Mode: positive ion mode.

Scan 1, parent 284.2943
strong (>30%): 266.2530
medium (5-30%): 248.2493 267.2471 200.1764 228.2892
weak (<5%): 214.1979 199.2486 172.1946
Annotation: Tentative composition C18H38NO+. Much of the strong signal is not assigned to this ion. RT = 28.1 min

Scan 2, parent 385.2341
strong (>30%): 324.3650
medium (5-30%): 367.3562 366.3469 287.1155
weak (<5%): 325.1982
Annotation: The ion is C22H34NaO4+. This scan alone may not settle the call. Much of the strong signal is not assigned to this ion. RT = 26.8 min

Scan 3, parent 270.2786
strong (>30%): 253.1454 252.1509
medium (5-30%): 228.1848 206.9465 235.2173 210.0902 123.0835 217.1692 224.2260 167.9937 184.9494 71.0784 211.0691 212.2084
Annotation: Tentative composition C17H36NO+. This scan alone may not settle the call. Much of the strong signal is not assigned to this ion. RT = 27.0 min

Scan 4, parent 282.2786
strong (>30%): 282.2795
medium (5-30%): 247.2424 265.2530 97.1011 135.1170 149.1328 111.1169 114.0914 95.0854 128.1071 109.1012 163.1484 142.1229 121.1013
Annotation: Tentatively the lipid FA 18:1 amide (C18H35NO, [M+H]+). RT = 26.7 min.
Peak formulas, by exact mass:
m/z 95.0854 C7H11+
m/z 97.1011 C7H13+
m/z 109.1012 C8H13+
m/z 111.1169 C8H15+
m/z 114.0914 C6H12NO+
m/z 121.1013 C9H13+
m/z 128.1071 C7H14NO+
m/z 135.1170 C10H15+
m/z 142.1229 C8H16NO+
m/z 149.1328 C11H17+
m/z 247.2424 C18H31+ (loss of H2O + NH3)
m/z 265.2530 C18H33O+ (loss of NH3)
m/z 282.2795 C18H36NO+ (precursor)

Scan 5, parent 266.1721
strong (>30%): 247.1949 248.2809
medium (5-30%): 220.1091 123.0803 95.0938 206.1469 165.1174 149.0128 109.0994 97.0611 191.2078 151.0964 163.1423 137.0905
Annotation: The ion is C13H25NNaO3+. Another ion of the same compound would help confirm this. Much of the strong signal is not assigned to this ion. RT = 28.1 min

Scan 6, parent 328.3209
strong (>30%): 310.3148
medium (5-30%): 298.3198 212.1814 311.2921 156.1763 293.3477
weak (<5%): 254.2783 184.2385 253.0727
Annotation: The ion is C20H42NO2+. RT = 27.3 min

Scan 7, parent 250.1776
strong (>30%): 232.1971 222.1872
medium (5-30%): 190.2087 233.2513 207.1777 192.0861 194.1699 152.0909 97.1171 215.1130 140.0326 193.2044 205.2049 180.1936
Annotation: Tentative composition C13H25NNaO2+. Another ion of the same compound would help confirm this. Much of the strong signal is not assigned to this ion. RT = 26.3 min

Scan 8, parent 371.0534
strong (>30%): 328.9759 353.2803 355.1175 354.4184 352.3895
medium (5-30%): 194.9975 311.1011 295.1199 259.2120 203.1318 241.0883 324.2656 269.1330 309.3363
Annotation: Reads as metal adduct ion. This scan alone may not settle the call. RT = 27.1 min

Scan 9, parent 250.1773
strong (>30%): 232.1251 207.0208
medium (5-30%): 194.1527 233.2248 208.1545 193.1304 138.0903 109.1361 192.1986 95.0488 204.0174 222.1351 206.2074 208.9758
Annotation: The ion is C13H25NNaO2+. Another ion of the same compound would help confirm this. Much of the strong signal is not assigned to this ion. RT = 27.9 min

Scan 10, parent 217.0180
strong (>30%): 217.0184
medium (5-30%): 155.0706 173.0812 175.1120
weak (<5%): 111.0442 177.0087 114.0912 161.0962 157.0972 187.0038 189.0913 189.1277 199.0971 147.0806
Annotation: Small ions: 111.0442 C6H7O2+. RT = 27.3 min

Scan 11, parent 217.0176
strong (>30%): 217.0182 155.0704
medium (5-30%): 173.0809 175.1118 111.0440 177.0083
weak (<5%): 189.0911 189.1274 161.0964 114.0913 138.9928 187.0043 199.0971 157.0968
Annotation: Small ions: 111.0440 C6H7O2+. RT = 26.3 min

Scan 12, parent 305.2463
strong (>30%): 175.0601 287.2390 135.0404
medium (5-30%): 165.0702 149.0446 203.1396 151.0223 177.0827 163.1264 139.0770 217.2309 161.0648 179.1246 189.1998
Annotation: Tentative composition C20H33O2+. Much of the strong signal is not assigned to this ion. RT = 26.4 min

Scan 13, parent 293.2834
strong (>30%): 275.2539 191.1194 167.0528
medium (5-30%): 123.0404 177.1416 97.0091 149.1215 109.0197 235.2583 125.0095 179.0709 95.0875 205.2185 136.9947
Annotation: The ion is C20H37O+. This scan alone may not settle the call. Much of the strong signal is not assigned to this ion. RT = 27.5 min

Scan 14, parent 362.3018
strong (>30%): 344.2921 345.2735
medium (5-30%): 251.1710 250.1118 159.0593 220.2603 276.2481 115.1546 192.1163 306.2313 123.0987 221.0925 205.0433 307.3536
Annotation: Tentative composition C21H41NNaO2+. Another ion of the same compound would help confirm this. RT = 28.1 min

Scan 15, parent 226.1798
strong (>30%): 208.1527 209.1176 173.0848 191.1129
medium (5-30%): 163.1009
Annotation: The ion is C13H24NO2+. This scan alone may not settle the call. Much of the strong signal is not assigned to this ion. RT = 26.1 min

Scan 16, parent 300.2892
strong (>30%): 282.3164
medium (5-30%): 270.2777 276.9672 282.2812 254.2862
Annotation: The ion is C18H38NO2+. RT = 28.2 min

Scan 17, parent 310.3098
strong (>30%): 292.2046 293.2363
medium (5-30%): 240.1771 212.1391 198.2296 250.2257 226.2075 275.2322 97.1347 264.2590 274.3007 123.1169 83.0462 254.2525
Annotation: Tentative composition C20H40NO+. Another ion of the same compound would help confirm this. Much of the strong signal is not assigned to this ion. RT = 28.0 min

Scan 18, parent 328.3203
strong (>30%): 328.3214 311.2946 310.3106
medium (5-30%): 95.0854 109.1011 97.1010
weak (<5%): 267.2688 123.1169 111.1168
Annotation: Likely NAE 18:0, CCCCCCCCCCCCCCCCCC(=O)NCCO or a close isomer (C20H41NO2, [M+H]+). RT = 28.2 min.
Candidates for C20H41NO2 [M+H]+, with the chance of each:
NAE 18:0, CCCCCCCCCCCCCCCCCC(=O)NCCO 70%
none of these 30%
Peak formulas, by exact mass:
m/z 95.0854 C7H11+
m/z 97.1010 C7H13+
m/z 109.1011 C8H13+
m/z 123.1169 C9H15+
m/z 267.2688 C18H35O+ (loss of C2H7NO)
m/z 310.3106 C20H40NO+ (loss of H2O)
m/z 311.2946 C20H39O2+ (loss of NH3)
m/z 328.3214 C20H42NO2+ (precursor)

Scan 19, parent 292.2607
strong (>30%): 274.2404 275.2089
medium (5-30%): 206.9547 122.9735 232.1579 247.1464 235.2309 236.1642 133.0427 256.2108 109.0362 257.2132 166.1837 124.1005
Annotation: Tentative composition C17H35NNaO+. Another ion of the same compound would help confirm this. Much of the strong signal is not assigned to this ion. RT = 27.5 min

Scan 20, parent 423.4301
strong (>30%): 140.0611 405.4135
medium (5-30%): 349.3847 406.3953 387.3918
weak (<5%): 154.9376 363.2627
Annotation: Tentative composition C27H55N2O+. This scan alone may not settle the call. RT = 26.4 min

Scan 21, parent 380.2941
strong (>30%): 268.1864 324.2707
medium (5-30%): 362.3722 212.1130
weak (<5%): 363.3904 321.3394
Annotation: The ion is C26H38NO+. This scan alone may not settle the call. Much of the strong signal is not assigned to this ion. RT = 27.0 min

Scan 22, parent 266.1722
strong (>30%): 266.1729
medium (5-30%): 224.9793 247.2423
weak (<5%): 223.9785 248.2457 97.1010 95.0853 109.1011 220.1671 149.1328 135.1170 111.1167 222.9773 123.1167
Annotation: Tentative composition C13H25NNaO3+. Another ion of the same compound would help confirm this. RT = 26.3 min

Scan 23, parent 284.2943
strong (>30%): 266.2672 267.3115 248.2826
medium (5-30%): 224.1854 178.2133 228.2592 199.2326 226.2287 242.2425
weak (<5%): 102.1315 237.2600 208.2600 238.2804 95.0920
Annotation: Tentative composition C18H38NO+. Much of the strong signal is not assigned to this ion. RT = 27.1 min

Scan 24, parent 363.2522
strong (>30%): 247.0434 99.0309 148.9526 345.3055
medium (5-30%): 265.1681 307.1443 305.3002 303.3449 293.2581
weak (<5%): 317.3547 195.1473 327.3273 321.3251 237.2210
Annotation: The ion is C22H35O4+. This scan alone may not settle the call. Much of the strong signal is not assigned to this ion. RT = 27.0 min

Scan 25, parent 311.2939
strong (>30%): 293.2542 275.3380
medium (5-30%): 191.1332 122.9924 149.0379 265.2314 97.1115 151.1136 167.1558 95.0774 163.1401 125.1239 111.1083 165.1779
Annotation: Tentative composition C20H39O2+. Much of the strong signal is not assigned to this ion. RT = 26.1 min

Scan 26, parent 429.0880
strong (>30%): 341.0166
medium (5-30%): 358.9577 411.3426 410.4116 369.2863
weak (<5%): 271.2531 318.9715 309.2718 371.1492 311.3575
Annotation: Reads as siloxane background ion. This scan alone may not settle the call. RT = 26.9 min

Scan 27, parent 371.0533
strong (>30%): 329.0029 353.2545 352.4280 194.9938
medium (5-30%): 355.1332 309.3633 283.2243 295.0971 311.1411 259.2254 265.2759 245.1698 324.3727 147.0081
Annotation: Reads as metal adduct ion. This scan alone may not settle the call. RT = 28.0 min

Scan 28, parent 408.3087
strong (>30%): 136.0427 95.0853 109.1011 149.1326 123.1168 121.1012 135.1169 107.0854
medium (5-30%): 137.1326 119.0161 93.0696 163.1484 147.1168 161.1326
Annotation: Tentative composition C24H42NO4+. This scan alone may not settle the call. RT = 27.6 min.
Peak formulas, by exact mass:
m/z 93.0696 C7H9+
m/z 95.0853 C7H11+
m/z 107.0854 C8H11+
m/z 109.1011 C8H13+
m/z 121.1012 C9H13+
m/z 123.1168 C9H15+
m/z 135.1169 C10H15+
m/z 137.1326 C10H17+
m/z 147.1168 C11H15+
m/z 149.1326 C11H17+
m/z 161.1326 C12H17+
m/z 163.1484 C12H19+

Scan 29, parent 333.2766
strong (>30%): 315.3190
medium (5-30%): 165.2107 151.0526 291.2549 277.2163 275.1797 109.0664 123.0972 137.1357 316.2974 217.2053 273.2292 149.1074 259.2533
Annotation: Tentative composition C20H38NaO2+. Another ion of the same compound would help confirm this. Much of the strong signal is not assigned to this ion. RT = 27.3 min

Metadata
Species: Homo sapiens
Instrument: LTQ Orbitrap Velos
Study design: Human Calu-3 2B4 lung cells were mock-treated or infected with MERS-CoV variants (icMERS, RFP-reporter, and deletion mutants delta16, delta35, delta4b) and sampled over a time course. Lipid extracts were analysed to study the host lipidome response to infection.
Treatment: MERS-CoV delta16 mutant infection
Time: 0 hours
Material: Calu-3 2B4 cells
Method: lipidomics, positive mode
Dataset: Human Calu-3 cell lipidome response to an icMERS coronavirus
